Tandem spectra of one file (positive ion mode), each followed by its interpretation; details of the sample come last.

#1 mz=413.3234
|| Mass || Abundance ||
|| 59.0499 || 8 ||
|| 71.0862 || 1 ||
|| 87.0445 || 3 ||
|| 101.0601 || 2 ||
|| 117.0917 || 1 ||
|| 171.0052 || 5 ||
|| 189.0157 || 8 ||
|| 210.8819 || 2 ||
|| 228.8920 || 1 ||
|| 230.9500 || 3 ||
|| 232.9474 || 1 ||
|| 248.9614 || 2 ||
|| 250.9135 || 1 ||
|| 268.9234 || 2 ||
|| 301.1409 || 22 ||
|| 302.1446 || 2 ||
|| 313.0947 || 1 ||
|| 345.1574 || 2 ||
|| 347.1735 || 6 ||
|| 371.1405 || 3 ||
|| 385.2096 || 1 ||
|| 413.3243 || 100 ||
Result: By mass alone: 101.0601 C5H9O2+, 87.0445 C4H7O2+. RT = 3141 s

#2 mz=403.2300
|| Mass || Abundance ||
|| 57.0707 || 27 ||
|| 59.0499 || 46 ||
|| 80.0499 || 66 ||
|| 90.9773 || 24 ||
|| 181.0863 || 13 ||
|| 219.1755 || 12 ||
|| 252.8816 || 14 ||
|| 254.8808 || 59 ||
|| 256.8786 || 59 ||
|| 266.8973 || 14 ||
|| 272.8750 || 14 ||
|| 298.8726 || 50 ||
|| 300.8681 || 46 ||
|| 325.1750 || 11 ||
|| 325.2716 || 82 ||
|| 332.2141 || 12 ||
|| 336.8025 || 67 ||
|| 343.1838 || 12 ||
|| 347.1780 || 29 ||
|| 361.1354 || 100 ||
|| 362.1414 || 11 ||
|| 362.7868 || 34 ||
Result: By mass alone: 80.0499 C5H6N+. RT = 3091 s

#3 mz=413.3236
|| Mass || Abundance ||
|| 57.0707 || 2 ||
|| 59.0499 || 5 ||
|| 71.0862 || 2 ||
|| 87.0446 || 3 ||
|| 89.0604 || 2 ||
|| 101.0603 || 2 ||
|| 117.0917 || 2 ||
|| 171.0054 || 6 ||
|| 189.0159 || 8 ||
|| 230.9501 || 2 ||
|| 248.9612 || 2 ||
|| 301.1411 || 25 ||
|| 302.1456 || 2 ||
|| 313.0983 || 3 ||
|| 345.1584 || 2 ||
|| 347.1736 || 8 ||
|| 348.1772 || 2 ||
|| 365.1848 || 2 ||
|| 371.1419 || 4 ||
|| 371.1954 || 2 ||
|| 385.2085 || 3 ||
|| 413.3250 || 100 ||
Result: By mass alone: 117.0917 C6H13O2+, 101.0603 C5H9O2+, 89.0604 C4H9O2+, 87.0446 C4H7O2+, 71.0862 C5H11+. RT = 3061 s

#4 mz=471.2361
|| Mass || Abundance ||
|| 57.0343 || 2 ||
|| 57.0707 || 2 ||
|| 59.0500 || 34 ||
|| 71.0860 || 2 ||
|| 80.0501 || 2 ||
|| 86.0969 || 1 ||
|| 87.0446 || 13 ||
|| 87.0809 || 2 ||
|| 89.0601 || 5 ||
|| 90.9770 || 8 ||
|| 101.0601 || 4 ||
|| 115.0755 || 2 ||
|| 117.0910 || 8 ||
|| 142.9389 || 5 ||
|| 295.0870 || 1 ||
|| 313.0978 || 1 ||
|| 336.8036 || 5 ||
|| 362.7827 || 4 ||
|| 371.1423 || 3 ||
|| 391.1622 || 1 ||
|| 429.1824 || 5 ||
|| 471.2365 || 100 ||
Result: By mass alone: 117.0910 C6H13O2+, 115.0755 C6H11O2+, 101.0601 C5H9O2+, 89.0601 C4H9O2+, 87.0446 C4H7O2+. RT = 3138 s

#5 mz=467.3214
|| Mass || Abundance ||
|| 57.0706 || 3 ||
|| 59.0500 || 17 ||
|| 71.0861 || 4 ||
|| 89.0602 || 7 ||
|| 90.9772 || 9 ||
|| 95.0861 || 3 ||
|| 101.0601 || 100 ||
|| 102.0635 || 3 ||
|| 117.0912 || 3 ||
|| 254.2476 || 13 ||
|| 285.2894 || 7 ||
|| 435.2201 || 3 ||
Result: C23H47O9+; most likely C23H46O9 as [M+H]+. No structure assigned. (p = 0.83). RT = 3154 s.
Chance of each structure for C23H46O9 [M+H]+: CC(=O)OC(C)COC(C)COC(C)COC(C)COC(C)COC(C)COC(C)CO (in silico) (7%); CC(=O)OCC(C)OCC(C)OCC(C)OCC(C)OCC(C)OCC(C)OCC(C)O (in silico) (3%); none of these (90%)

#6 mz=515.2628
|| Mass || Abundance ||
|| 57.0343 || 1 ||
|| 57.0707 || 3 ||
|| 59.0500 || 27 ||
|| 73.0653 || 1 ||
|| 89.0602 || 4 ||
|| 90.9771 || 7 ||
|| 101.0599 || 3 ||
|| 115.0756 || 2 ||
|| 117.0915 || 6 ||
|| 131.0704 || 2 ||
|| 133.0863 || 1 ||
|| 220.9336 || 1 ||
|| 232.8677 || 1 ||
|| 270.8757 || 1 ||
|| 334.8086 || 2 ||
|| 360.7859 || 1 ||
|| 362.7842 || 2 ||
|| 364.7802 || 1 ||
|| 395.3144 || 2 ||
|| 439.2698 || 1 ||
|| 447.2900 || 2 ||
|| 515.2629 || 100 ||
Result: By mass alone: 131.0704 C6H11O3+, 117.0915 C6H13O2+, 115.0756 C6H11O2+, 101.0599 C5H9O2+, 89.0602 C4H9O2+. RT = 3089 s

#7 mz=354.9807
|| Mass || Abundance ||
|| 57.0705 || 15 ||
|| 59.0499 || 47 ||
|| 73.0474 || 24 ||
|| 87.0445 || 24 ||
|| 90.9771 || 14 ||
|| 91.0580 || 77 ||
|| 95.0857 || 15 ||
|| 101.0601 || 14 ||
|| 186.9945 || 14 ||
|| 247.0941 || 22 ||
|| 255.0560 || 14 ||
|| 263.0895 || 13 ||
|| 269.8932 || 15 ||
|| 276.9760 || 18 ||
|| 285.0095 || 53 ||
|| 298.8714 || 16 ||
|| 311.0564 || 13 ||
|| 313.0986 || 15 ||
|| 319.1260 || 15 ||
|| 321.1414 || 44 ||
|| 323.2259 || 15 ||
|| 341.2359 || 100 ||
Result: By mass alone: 101.0601 C5H9O2+, 95.0857 C7H11+, 87.0445 C4H7O2+, 57.0705 C4H9+. RT = 3157 s

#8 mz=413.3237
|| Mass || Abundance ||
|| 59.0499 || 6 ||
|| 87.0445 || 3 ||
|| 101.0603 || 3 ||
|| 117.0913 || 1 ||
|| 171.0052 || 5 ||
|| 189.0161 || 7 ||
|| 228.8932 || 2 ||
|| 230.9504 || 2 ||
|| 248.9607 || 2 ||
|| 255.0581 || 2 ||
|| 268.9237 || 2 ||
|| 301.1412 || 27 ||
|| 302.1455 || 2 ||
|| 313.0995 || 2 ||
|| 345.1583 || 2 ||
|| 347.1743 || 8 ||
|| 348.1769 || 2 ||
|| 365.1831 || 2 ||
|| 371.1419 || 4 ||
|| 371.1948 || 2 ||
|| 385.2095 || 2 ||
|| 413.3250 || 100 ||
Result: By mass alone: 117.0913 C6H13O2+, 101.0603 C5H9O2+, 87.0445 C4H7O2+. RT = 3202 s

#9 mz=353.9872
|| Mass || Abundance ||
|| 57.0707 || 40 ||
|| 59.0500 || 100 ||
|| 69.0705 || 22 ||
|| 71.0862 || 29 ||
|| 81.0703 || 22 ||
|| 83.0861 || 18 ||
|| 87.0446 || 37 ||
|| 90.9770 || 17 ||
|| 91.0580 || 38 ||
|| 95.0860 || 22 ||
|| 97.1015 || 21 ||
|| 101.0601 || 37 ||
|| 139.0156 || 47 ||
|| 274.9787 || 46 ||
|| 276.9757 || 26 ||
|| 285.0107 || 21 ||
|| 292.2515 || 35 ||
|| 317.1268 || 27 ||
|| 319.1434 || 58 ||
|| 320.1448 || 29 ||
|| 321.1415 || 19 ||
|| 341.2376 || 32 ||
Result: By mass alone: 101.0601 C5H9O2+, 95.0860 C7H11+, 87.0446 C4H7O2+, 71.0862 C5H11+, 69.0705 C5H9+. RT = 3117 s

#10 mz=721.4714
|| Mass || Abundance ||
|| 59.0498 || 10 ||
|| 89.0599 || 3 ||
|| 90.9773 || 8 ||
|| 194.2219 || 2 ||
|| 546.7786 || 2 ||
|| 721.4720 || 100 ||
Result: By mass alone: 89.0599 C4H9O2+, 59.0498 C3H7O+. Possible markers: 89.0599 (polyethylene glycol unit). RT = 3148 s

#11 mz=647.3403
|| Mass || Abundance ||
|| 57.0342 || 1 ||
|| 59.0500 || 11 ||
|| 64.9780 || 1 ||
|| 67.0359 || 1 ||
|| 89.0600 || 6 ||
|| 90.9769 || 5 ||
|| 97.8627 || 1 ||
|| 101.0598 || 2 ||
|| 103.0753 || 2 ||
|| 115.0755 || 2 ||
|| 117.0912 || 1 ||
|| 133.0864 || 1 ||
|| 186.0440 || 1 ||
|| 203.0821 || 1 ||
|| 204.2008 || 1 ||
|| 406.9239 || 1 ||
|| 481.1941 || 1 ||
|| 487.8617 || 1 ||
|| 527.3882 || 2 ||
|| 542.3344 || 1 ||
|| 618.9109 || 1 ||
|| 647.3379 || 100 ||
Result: By mass alone: 117.0912 C6H13O2+, 115.0755 C6H11O2+, 103.0753 C5H11O2+, 101.0598 C5H9O2+, 89.0600 C4H9O2+. Possible markers: 89.0600 (polyethylene glycol unit). RT = 3113 s

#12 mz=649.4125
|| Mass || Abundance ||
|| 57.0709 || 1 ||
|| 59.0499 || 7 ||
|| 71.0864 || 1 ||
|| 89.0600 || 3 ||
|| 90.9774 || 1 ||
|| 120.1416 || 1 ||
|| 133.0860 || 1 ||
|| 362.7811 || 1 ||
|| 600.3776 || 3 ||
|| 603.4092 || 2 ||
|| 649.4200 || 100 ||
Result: Mass differences fit CH2O2 to 603.4092. By mass alone: 133.0860 C6H13O3+, 89.0600 C4H9O2+. Possible markers: 133.0860 (polyethylene glycol unit), 89.0600 (polyethylene glycol unit). RT = 3148 s

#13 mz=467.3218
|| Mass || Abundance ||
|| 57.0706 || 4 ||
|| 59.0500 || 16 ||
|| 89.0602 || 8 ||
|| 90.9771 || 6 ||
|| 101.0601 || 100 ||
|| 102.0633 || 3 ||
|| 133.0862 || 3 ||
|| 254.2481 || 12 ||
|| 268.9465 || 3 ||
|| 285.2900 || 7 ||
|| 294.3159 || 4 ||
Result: C23H47O9+; most likely C23H46O9 as [M+H]+. No structure assigned. (p = 0.83). RT = 3099 s.
Chance of each structure for C23H46O9 [M+H]+: CC(=O)OC(C)COC(C)COC(C)COC(C)COC(C)COC(C)COC(C)CO (in silico) (7%); CC(=O)OCC(C)OCC(C)OCC(C)OCC(C)OCC(C)OCC(C)OCC(C)O (in silico) (3%); none of these (90%)

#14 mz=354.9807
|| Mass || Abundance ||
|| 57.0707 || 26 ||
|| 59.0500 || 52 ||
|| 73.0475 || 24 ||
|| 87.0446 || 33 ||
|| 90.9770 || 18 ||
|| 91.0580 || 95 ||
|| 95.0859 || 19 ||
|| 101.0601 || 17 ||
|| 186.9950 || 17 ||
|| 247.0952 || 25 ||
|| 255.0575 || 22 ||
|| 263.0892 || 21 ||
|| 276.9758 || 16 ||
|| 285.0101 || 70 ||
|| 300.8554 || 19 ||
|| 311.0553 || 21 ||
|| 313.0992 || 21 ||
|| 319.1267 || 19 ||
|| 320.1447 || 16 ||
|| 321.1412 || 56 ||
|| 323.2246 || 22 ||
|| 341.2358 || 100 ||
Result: By mass alone: 101.0601 C5H9O2+, 95.0859 C7H11+, 87.0446 C4H7O2+. RT = 3077 s

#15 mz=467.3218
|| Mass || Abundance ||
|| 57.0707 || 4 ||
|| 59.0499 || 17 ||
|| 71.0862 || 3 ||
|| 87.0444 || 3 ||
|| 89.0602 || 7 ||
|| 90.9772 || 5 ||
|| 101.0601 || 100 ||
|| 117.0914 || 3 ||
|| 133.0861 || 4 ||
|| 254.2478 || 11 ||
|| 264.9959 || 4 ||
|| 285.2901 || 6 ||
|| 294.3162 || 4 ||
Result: C23H47O9+; most likely C23H46O9 as [M+H]+. No structure assigned. (p = 0.83). RT = 3200 s.
Chance of each structure for C23H46O9 [M+H]+: CC(=O)OC(C)COC(C)COC(C)COC(C)COC(C)COC(C)COC(C)CO (in silico) (7%); CC(=O)OCC(C)OCC(C)OCC(C)OCC(C)OCC(C)OCC(C)OCC(C)O (in silico) (3%); none of these (90%)

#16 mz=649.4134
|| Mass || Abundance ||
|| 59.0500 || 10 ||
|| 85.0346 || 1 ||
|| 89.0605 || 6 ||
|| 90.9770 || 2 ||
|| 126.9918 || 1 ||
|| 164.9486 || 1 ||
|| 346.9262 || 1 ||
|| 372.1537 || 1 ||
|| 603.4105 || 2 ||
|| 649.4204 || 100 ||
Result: Mass differences fit CH2O2 to 603.4105. By mass alone: 89.0605 C4H9O2+. Possible markers: 89.0605 (polyethylene glycol unit). RT = 3050 s

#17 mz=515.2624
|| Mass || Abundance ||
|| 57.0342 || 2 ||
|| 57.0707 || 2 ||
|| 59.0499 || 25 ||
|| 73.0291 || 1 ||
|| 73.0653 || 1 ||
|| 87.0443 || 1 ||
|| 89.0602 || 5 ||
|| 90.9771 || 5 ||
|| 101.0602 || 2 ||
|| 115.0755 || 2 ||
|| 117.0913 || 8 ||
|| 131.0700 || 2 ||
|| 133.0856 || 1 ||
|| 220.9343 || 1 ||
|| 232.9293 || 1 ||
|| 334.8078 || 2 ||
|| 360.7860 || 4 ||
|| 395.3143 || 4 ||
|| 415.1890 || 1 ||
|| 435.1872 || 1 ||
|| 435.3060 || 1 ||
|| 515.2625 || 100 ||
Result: By mass alone: 117.0913 C6H13O2+, 115.0755 C6H11O2+, 101.0602 C5H9O2+, 89.0602 C4H9O2+, 87.0443 C4H7O2+. Possible markers: 89.0602 (polyethylene glycol unit). RT = 3058 s

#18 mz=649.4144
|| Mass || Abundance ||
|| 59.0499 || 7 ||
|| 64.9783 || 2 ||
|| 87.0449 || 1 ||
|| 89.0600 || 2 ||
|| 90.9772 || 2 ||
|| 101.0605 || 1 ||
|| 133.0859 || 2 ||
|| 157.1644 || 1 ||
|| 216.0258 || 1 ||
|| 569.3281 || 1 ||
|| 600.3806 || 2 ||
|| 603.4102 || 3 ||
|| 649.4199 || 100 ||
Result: Mass differences fit CH2O2 to 603.4102. By mass alone: 133.0859 C6H13O3+, 101.0605 C5H9O2+, 89.0600 C4H9O2+. Possible markers: 133.0859 (polyethylene glycol unit), 89.0600 (polyethylene glycol unit). RT = 3197 s

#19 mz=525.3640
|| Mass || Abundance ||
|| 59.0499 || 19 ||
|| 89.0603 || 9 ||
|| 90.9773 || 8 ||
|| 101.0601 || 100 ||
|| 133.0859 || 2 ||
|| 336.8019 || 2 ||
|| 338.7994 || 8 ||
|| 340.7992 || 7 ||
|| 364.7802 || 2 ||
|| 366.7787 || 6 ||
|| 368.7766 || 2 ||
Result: Best ion formula, uncertain: C26H53O10+. (p = 0.60). RT = 3155 s.
Chance of each structure for C26H52O10 [M+H]+: CC(=O)OC(C)COC(C)COC(C)COC(C)COC(C)COC(C)COC(C)COC(C)CO (in silico) (6%); CC(=O)OCCCOCCCOCCCOCCCOCCCOCCCOCCCOCCCO (3%); CC(=O)OCC(C)OCC(C)OCC(C)OCC(C)OCC(C)OCC(C)OCC(C)OCC(C)O (in silico) (3%); none of these (88%)

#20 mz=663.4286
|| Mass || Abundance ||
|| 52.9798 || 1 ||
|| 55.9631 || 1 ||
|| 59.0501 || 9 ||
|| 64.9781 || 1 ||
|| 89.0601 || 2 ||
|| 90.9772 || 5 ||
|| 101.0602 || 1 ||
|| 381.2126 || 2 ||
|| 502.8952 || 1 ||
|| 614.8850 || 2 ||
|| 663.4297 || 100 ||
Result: By mass alone: 101.0602 C5H9O2+, 89.0601 C4H9O2+. Possible markers: 89.0601 (polyethylene glycol unit). RT = 3039 s

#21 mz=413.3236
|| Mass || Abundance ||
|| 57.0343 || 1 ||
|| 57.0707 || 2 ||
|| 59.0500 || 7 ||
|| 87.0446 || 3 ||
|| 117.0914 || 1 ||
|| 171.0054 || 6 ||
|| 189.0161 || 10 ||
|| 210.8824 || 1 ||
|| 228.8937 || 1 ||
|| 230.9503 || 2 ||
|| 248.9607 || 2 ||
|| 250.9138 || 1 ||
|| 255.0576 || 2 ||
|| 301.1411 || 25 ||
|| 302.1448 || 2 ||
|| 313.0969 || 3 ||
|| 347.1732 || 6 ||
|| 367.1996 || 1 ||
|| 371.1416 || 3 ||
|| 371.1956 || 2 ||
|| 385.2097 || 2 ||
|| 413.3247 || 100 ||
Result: By mass alone: 117.0914 C6H13O2+, 87.0446 C4H7O2+. RT = 3168 s

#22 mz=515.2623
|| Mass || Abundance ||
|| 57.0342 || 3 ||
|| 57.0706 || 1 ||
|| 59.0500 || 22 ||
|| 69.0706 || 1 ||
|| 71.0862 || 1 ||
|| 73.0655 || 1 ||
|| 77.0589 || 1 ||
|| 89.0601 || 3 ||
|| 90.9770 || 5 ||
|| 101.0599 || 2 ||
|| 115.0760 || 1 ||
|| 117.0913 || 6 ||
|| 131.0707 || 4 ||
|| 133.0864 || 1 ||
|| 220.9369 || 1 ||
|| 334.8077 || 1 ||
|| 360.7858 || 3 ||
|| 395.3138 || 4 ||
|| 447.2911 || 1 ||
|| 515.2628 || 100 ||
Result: By mass alone: 131.0707 C6H11O3+, 117.0913 C6H13O2+, 115.0760 C6H11O2+, 101.0599 C5H9O2+, 89.0601 C4H9O2+. RT = 3121 s

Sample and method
Organism: Bathymodiolus gladius
Acquired on: Q Exactive
Study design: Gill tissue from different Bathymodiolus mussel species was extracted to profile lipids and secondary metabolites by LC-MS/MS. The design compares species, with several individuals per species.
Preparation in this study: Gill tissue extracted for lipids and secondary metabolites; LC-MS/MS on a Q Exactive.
Run details: material: gill tissue
Study: Bathymodiolus comp
Tags: metabolomics
